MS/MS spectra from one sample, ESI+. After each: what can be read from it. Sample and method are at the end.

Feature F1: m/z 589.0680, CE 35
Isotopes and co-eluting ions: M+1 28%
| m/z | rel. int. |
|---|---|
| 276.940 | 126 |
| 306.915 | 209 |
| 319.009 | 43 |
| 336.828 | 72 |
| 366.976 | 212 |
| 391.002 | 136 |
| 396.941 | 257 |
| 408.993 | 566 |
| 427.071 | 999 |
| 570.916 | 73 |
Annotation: Formula candidates: C14H27N2O19P2+ 0.13. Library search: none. Observed at 15.7 min.

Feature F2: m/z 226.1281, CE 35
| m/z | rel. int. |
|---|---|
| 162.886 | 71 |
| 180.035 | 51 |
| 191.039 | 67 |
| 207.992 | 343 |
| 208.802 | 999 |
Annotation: Best ion formula, uncertain: C8H20NO6+. A better scan would help confirm this. Much of the strong signal is not assigned to this ion. Observed at 16.1 min.

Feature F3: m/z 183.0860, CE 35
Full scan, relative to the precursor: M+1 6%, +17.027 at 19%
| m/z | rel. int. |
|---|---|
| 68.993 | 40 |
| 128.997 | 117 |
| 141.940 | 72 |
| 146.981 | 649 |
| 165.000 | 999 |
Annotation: Best ion formula, uncertain: C6H15O6+. Much of the strong signal is not assigned to this ion. Observed at 15.8 min.

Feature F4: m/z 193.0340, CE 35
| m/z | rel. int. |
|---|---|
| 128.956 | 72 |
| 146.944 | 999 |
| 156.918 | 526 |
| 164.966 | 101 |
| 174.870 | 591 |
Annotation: Likely inorganic or metal-containing ion. The spectrum may be mixed. Observed at 16.0 min.

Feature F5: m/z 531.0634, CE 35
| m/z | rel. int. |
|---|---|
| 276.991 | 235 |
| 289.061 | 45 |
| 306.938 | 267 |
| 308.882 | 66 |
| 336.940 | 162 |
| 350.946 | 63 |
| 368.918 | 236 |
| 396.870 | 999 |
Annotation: Likely inorganic or metal-containing ion. Observed at 16.3 min.

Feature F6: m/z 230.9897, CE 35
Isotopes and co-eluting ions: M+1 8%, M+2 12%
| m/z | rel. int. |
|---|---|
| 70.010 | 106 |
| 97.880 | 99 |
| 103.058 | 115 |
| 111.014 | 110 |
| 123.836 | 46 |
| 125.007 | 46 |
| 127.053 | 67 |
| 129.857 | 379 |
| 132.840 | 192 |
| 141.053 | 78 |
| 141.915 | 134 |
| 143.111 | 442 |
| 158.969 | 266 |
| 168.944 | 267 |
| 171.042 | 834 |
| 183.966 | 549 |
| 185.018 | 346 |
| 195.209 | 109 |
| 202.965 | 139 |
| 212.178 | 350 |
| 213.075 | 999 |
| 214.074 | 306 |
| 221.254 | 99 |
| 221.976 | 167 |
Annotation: Best ion formula, uncertain: C6H8KO7+. This ion alone may not settle the call. Much of the strong signal is not assigned to this ion. Observed at 15.6 min.

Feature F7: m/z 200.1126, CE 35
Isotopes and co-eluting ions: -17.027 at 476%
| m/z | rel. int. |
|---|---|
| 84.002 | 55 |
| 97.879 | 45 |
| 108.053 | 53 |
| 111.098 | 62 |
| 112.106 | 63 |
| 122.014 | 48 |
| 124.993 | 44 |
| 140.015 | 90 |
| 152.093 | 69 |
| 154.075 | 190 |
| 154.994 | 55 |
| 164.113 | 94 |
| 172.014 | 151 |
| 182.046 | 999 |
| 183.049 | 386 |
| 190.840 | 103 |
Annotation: Best ion formula, uncertain: C6H18NO6+. This ion alone may not settle the call. Much of the strong signal is not assigned to this ion. Observed at 15.6 min.

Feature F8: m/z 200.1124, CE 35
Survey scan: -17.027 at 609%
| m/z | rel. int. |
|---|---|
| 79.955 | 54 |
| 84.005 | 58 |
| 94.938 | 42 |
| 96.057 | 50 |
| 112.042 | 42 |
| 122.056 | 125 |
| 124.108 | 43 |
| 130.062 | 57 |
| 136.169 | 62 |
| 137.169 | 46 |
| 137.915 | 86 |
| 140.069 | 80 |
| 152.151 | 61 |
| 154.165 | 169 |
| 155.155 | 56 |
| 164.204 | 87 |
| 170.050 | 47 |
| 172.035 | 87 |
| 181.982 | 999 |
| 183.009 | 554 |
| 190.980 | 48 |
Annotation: Best ion formula, uncertain: C6H18NO6+. This ion alone may not settle the call. Much of the strong signal is not assigned to this ion. Observed at 16.2 min.

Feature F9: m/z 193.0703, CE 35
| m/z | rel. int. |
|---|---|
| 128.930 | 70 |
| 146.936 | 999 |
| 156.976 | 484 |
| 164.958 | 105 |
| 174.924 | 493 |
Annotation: Best ion formula, uncertain: C7H13O6+. A better scan would help confirm this. Much of the strong signal is not assigned to this ion. The spectrum may be mixed. Observed at 16.1 min.

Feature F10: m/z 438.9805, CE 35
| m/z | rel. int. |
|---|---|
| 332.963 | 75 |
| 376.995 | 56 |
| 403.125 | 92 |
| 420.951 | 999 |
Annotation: Likely inorganic or metal-containing ion. A better scan would help confirm this. Observed at 15.9 min.

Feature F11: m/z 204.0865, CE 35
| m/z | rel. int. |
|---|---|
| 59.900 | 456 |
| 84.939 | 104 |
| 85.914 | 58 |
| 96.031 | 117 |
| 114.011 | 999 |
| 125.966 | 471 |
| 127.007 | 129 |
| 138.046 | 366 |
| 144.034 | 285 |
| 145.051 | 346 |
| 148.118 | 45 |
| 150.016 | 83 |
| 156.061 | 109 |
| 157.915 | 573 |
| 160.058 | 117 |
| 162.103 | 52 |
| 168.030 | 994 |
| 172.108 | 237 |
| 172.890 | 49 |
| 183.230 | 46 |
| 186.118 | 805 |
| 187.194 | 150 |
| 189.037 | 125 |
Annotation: Best ion formula, uncertain: C8H14NO5+. Much of the strong signal is not assigned to this ion. Observed at 15.9 min.

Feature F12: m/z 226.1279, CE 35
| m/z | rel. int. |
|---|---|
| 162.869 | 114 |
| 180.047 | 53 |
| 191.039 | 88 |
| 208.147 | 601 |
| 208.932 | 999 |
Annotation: Best ion formula, uncertain: C8H20NO6+. A better scan would help confirm this. Much of the strong signal is not assigned to this ion. Observed at 16.1 min.

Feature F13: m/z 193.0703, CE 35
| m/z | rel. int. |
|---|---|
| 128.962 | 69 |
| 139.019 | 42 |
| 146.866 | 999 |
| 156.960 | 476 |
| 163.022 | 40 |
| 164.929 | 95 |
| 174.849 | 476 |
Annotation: Best ion formula, uncertain: C7H13O6+. A better scan would help confirm this. Much of the strong signal is not assigned to this ion. The spectrum may be mixed. Observed at 16.1 min.

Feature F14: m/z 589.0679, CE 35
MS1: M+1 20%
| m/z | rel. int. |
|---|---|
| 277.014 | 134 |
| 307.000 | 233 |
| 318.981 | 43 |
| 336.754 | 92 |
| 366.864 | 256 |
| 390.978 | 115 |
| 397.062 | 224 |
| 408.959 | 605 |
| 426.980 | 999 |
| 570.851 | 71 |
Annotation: Likely inorganic or metal-containing ion. Observed at 15.7 min.

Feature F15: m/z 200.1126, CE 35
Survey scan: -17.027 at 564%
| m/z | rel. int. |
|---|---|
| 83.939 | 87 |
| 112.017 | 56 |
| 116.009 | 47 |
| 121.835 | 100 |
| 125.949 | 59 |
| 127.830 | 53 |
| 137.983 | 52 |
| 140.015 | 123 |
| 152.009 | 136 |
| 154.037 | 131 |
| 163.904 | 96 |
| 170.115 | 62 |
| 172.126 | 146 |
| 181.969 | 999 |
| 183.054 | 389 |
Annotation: Best ion formula, uncertain: C6H18NO6+. This ion alone may not settle the call. Much of the strong signal is not assigned to this ion. Observed at 16.1 min.

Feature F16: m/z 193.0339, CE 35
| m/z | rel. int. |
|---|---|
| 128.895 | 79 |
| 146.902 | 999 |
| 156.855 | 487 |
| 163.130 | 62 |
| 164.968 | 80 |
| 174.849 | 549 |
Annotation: Likely inorganic or metal-containing ion. The spectrum may be mixed. Observed at 16.0 min.

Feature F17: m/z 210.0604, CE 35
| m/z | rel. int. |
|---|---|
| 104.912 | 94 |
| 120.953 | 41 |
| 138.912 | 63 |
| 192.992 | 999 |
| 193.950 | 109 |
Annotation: Ion formula C6H12NO7+; adduct and structure open. A better scan would help confirm this. Much of the strong signal is not assigned to this ion. The spectrum may be mixed. Observed at 15.6 min.

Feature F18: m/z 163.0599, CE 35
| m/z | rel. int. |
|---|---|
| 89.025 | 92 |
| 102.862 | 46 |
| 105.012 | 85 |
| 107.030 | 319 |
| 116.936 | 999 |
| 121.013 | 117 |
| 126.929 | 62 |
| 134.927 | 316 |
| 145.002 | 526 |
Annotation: Best ion formula, uncertain: C6H11O5+. A better scan would help confirm this. Much of the strong signal is not assigned to this ion. The spectrum may be mixed. Observed at 16.0 min.

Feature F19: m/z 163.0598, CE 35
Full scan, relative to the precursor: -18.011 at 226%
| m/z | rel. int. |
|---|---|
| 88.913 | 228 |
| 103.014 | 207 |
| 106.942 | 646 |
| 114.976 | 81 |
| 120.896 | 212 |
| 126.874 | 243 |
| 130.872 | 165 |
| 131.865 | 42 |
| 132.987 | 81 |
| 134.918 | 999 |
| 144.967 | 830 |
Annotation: Best ion formula, uncertain: C6H11O5+. A better scan would help confirm this. Much of the strong signal is not assigned to this ion. Observed at 16.0 min.

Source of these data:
Listed for the study as a whole: Petroselinum crispum, blank sample
Mass spectrometer: LTQ-FT (Thermo Fisher Scientific)
Run details: organism: Petroselinum crispum; tissue: shoot; cultivar: Paramount
Project: LC-MS analysis of parsley
